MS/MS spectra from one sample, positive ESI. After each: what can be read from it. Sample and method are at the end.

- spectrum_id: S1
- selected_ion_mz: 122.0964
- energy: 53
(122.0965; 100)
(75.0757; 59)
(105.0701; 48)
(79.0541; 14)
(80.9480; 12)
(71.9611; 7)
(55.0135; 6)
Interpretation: Composition C8H12N+; not identified further. Eluted at 1944 s.

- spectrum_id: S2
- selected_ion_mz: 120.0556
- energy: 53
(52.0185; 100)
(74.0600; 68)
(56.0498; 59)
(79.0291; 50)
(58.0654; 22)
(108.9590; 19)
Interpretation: Composition C6H6N3+; not identified further. The spectrum may be mixed. Eluted at 1951 s.

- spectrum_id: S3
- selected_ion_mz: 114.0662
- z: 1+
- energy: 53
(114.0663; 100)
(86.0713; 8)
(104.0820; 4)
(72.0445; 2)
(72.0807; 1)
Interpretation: Likely Creatinine, CN1CC(=O)NC1=N (C4H7N3O, [M+H]+). Eluted at 1950 s.
Structure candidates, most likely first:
Creatinine, CN1CC(=O)NC1=N as [M+H]+ 0.71
Creatine, CN(CC(=O)O)C(=N)N as [M+H-H2O]+ 0.05
none of these 0.24
Fragment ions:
m/z 114.0663 precursor
m/z 86.0713 C3H8N3+ (CO lost)
m/z 72.0445 C3H6NO+ (CH2N2 lost)

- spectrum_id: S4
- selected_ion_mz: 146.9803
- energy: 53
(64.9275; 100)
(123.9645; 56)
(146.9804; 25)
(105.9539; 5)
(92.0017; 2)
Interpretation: Reads as inorganic or metal-containing ion. Eluted at 1947 s.

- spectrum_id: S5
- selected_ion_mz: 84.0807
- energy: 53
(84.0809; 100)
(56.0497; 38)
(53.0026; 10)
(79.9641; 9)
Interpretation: C5H10N+; most likely C5H9N as [M+H]+. No structure assigned. The spectrum may be mixed. Eluted at 1947 s.
Structure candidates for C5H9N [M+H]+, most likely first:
Pentanenitrile, CCCCC#N 0.33
2-Methylbutyronitrile, CCC(C)C#N 0.04
none of these 0.63
Fragment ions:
m/z 84.0809 precursor
m/z 56.0497 C3H6N+ (C2H4 lost)

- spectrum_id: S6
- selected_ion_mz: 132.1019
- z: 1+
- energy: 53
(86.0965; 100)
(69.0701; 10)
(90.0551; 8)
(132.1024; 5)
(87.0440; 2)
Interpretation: [M+H]+ of C6H13NO2; a weak lead is Leucine, CC(C)CC(N)C(=O)O or something close to it. Likely class: Carboxylic acids and derivatives. Eluted at 1946 s.
Structure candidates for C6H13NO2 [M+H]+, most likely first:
Leucine, CC(C)CC(N)C(=O)O 0.39
Isoleucine, CCC(C)C(N)C(=O)O 0.10
none of these 0.51
Fragment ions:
m/z 132.1024 precursor
m/z 90.0551 C3H8NO2+ (C3H6 lost)
m/z 86.0965 C5H12N+ (CH2O2 lost)
m/z 69.0701 C5H9+ (CH5NO2 lost)

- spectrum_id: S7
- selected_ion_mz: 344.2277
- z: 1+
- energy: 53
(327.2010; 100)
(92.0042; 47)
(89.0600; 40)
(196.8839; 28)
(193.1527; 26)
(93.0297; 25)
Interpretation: Likely heptaethylene glycol, OCCOCCOCCOCCOCCOCCOCCO (C14H30O8, [M+NH4]+). This scan alone may not settle the call. Eluted at 1947 s.
Structure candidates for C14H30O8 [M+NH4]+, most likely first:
heptaethylene glycol, OCCOCCOCCOCCOCCOCCOCCO 0.81
none of these 0.19
Fragment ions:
m/z 327.2010 C14H31O8+ (NH3 lost)
m/z 89.0600 C4H9O2+ from *CCOCCO

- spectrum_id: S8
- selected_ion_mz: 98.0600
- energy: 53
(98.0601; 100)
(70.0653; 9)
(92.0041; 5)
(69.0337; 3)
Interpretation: Composition C5H8NO+; not identified further. Eluted at 1944 s.
Structure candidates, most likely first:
Proline, O=C(O)C1CCCN1 as [M+H-H2O]+ 0.20
4,5-dimethyloxazole, Cc1ncoc1C as [M+H]+ 0.04
3-ethenylazetidin-2-one, C=CC1CNC1=O as [M+H]+ 0.03
none of these 0.73
Fragment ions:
m/z 98.0601 precursor
m/z 70.0653 C4H8N+ (CO lost)
m/z 69.0337 C4H5O+ (CH3N lost)

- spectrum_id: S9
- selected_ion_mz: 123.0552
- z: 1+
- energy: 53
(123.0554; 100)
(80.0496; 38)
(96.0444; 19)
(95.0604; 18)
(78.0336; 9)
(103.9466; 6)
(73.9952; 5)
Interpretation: [M+H]+ of C6H6N2O; a weak lead is Nicotinamide, NC(=O)c1cccnc1 or something close to it. Likely class: Pyridines and derivatives. Eluted at 1941 s.
Structure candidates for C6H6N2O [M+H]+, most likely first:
Nicotinamide, NC(=O)c1cccnc1 0.43
none of these 0.57
Fragment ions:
m/z 123.0554 precursor
m/z 96.0444 C5H6NO+ (HCN lost)
m/z 95.0604 C5H7N2+ (CO lost)
m/z 80.0496 C5H6N+ (HNCO lost)
m/z 78.0336 C5H4N+ (CH3NO lost)

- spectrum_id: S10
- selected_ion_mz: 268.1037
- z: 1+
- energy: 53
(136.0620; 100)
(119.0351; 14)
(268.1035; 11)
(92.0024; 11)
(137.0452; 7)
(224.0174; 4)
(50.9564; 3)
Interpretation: Likely Adenosine, Nc1ncnc2c1ncn2C1OC(CO)C(O)C1O (C10H13N5O4, [M+H]+). Likely class: Purine nucleosides. Eluted at 1950 s.
Structure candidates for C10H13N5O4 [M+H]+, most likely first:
Adenosine, Nc1ncnc2c1ncn2C1OC(CO)C(O)C1O 0.84
none of these 0.16
Fragment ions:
m/z 268.1035 precursor
m/z 137.0452 C5H5N4O+ (C5H9NO3 lost)
m/z 136.0620 C5H6N5+ protonated adenine
m/z 119.0351 C5H3N4+ (C5H11NO4 lost)

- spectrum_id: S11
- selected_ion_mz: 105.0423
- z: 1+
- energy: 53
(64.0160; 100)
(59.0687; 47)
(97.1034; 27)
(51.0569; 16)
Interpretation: Tentative composition C4H6N2Na+. Eluted at 1943 s.
Fragment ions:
m/z 64.0160 C2H3NNa+ (C2H3N lost)

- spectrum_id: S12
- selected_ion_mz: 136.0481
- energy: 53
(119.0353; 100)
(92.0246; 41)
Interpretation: Composition C4H7N3NaO+; not identified further. Another ion of the same compound would help confirm this. The spectrum may be mixed. Eluted at 1947 s.

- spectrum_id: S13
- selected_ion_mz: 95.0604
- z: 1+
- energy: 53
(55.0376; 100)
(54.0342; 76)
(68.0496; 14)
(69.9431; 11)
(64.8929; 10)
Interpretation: Composition C5H7N2+; not identified further. Much of the strong signal is not assigned to this ion. Eluted at 1941 s.

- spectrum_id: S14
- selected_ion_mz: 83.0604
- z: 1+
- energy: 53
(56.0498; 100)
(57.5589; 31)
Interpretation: C4H7N2+; most likely C4H6N2 as [M+H]+. No structure assigned. This scan alone may not settle the call. Eluted at 1943 s.
Structure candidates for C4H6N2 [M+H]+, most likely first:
Fomepizole, Cc1cn[nH]c1 0.37
1-Methylimidazole, Cn1ccnc1 0.11
4-methylimidazole, Cc1cnc[nH]1 0.05
none of these 0.47
Fragment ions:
m/z 56.0498 C3H6N+ (HCN lost)

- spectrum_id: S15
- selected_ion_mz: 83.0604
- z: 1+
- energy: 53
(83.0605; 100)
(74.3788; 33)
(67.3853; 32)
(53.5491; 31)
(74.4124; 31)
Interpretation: Composition C4H7N2+; not identified further. This scan alone may not settle the call. Much of the strong signal is not assigned to this ion. Eluted at 1943 s.

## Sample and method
Species: Mus musculus
Mass spectrometer: Thermo Q Exactive Orbitrap
Material: duodenum intestinal content
Time: 4 h after injection
Treatment: vehicle (saline)
This injection: treatment group: Vehicle; chromatography: HILIC; Merck SeQuant ZIC-HILIC (150 x 2.1 mm, 5 µm); sample source: Intestinal content
Title: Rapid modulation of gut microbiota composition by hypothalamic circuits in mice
